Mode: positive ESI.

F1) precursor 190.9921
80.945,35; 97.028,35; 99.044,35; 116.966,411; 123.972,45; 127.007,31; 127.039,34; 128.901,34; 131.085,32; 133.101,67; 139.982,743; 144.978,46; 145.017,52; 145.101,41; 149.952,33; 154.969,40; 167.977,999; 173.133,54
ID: Likely inorganic or metal-containing ion. Observed at 127 s.

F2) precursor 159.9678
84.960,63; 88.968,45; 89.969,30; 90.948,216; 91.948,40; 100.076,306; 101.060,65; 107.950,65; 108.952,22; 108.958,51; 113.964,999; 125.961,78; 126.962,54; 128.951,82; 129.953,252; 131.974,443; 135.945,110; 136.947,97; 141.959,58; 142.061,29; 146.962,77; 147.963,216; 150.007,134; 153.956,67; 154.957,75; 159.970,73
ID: Likely inorganic or metal-containing ion. Observed at 61 s.

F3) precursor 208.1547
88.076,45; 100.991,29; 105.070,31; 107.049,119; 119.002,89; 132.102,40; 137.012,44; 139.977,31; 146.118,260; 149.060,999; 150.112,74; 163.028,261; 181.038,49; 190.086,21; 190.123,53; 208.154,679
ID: Ion formula probably C9H22NO4+. This ion alone may not settle the call. Observed at 87 s.

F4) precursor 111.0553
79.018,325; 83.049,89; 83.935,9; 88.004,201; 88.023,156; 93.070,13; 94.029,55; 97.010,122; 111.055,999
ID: Ion C5H7N2O+, likely [M+H]+ of C5H6N2O; structure open. Observed at 82 s.

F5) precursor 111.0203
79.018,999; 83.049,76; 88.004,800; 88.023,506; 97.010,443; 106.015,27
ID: Unassigned. Observed at 233 s.

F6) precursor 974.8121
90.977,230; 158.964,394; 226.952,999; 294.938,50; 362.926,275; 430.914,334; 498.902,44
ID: Likely salt cluster ion: C14H10O24F6Na13+. Observed at 54 s.

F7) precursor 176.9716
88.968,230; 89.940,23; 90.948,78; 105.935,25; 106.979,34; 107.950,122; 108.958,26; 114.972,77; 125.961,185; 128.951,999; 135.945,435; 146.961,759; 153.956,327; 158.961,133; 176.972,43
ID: Likely inorganic or metal-containing ion. Observed at 258 s.

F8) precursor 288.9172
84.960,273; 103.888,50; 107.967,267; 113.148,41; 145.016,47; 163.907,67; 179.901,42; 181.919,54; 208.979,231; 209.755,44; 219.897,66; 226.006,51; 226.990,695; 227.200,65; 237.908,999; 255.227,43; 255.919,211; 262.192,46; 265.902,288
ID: Likely inorganic or metal-containing ion. Observed at 109 s.

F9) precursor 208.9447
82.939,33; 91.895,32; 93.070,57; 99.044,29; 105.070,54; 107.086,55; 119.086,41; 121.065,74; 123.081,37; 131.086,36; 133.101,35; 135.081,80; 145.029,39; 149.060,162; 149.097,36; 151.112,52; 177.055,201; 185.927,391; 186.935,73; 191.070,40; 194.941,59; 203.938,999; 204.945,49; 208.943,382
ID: Not annotated. Observed at 223 s.

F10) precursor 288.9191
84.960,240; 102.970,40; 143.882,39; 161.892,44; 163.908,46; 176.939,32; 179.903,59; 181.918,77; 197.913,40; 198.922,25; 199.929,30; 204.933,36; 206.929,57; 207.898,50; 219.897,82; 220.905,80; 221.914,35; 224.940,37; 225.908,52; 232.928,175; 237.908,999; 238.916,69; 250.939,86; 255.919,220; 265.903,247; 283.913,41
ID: Likely inorganic or metal-containing ion. Observed at 48 s.

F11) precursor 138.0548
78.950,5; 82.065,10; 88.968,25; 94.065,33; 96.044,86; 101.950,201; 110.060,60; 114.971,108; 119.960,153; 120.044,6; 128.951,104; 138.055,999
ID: Ion formula probably C7H8NO2+. Possibly formed in the source. Observed at 72 s.

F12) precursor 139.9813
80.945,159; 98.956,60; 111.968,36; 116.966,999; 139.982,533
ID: Likely inorganic or metal-containing ion. Observed at 245 s.

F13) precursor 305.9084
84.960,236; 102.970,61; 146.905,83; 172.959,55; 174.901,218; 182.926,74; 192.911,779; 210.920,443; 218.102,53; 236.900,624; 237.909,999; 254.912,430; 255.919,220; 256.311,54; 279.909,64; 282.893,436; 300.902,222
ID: Likely inorganic or metal-containing ion. Observed at 94 s.

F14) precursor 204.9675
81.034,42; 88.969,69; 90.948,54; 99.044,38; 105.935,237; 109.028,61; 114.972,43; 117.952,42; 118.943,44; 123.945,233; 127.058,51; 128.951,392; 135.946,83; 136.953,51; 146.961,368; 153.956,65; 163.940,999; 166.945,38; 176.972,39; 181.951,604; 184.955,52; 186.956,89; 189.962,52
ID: Likely inorganic or metal-containing ion. Observed at 80 s.

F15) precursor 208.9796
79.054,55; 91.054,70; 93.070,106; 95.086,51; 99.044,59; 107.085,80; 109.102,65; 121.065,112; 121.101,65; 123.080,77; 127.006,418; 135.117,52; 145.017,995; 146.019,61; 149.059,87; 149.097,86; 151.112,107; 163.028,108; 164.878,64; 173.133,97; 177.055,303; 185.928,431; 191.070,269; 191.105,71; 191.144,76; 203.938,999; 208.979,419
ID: Unknown. Observed at 118 s.

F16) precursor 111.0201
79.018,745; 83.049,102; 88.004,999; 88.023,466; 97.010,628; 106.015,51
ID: Unassigned. Observed at 94 s.
